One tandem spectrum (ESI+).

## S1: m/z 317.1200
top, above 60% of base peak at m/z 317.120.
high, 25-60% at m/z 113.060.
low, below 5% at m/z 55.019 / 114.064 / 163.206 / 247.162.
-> Ion C12H22NaO8+, likely [M+Na]+ of C12H22O8; structure open. Another ion of the same compound would help confirm this. Eluted at 453 s.
Assigned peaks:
  317.120: precursor
  113.060: C6H9O2+
  55.019: C3H3O+

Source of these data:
Source: Homo sapiens
MS platform: Q Exactive
Preparation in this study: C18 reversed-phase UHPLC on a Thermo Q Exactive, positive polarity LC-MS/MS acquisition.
Method: C18 RP-UHPLC, positive mode, Q Exactive
Material: blood plasma
Dataset: ONR HumanStudy
